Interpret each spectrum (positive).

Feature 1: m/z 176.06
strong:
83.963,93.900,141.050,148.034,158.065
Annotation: Likely inorganic or metal-containing ion. A better scan would help confirm this. RT 3.3 min.

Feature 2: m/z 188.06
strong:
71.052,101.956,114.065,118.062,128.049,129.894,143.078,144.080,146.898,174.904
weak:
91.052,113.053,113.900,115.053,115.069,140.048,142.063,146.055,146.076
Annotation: Likely inorganic or metal-containing ion. A better scan would help confirm this. RT 3.3 min.

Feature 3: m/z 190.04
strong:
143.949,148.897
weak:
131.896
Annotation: Likely inorganic or metal-containing ion. A better scan would help confirm this. RT 3.3 min.

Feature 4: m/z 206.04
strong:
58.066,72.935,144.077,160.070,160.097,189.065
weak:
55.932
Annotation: Likely siloxane background ion. A better scan would help confirm this. RT 3.3 min.

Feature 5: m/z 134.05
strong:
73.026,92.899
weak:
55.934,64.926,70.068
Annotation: Likely inorganic or metal-containing ion. A better scan would help confirm this. RT 3.3 min.

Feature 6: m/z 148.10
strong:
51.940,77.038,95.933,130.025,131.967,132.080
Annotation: Likely inorganic or metal-containing ion. A better scan would help confirm this. RT 3.3 min.

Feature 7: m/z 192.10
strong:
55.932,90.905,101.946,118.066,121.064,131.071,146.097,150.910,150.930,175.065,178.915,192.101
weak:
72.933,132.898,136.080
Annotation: Likely inorganic or metal-containing ion. A better scan would help confirm this. The spectrum may be mixed. RT 3.3 min.

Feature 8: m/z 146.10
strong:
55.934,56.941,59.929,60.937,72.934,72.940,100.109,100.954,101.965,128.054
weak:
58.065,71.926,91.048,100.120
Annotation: Likely inorganic or metal-containing ion. RT 3.3 min.

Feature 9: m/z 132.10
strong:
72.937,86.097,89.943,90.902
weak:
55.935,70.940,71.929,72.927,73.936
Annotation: No confident formula. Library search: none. The spectrum may be mixed. RT 3.3 min.

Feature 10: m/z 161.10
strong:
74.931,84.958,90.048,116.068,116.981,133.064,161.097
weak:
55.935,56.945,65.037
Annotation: Likely inorganic or metal-containing ion. A better scan would help confirm this. RT 3.3 min.

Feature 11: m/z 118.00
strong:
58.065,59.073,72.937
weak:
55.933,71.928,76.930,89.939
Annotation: Likely inorganic or metal-containing ion. RT 3.3 min.

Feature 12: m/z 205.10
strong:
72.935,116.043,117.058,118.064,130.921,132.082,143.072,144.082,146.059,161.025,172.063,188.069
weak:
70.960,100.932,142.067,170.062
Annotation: Likely inorganic or metal-containing ion. A better scan would help confirm this. RT 3.4 min.

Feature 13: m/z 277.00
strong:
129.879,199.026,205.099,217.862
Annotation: Likely inorganic or metal-containing ion. A better scan would help confirm this. RT 3.4 min.

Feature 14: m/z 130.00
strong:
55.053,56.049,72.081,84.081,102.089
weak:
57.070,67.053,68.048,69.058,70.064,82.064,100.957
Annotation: Likely inorganic or metal-containing ion. A better scan would help confirm this. RT 3.4 min.

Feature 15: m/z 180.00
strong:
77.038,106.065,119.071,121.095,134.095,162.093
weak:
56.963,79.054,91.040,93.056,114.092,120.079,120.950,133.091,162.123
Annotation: Likely inorganic or metal-containing ion. A better scan would help confirm this. RT 3.4 min.

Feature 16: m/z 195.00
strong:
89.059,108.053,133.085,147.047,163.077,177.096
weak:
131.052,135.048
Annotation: Likely inorganic or metal-containing ion. A better scan would help confirm this. RT 3.4 min.

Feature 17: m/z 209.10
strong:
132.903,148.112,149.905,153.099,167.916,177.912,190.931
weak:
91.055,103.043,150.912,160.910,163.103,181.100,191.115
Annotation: Likely inorganic or metal-containing ion. The spectrum may be mixed. RT 3.4 min.

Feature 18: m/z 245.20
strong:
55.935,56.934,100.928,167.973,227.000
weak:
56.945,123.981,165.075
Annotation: Likely inorganic or metal-containing ion. A better scan would help confirm this. RT 3.4 min.

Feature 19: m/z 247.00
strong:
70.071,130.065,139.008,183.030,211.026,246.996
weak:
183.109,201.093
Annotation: Likely inorganic or metal-containing ion. A better scan would help confirm this. RT 3.4 min.

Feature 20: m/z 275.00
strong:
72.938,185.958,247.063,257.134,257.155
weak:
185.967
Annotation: Likely inorganic or metal-containing ion. A better scan would help confirm this. RT 3.4 min.

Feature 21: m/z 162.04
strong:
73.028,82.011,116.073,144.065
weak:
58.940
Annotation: By mass alone: 73.028 C3H5O2+. No confident formula. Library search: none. RT 3.4 min.

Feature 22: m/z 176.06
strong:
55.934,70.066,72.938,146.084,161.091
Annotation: Likely inorganic or metal-containing ion. A better scan would help confirm this. RT 3.4 min.

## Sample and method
Source: Mus musculus
Mass spectrometer: ABI Sciex 5600 TripleTOF
Preparation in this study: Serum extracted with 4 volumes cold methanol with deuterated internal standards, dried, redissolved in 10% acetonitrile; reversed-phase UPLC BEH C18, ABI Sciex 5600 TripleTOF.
Material: serum
Treatment: none (chow diet)
Genotype: Ahr heterozygous (Ahr+/-)
This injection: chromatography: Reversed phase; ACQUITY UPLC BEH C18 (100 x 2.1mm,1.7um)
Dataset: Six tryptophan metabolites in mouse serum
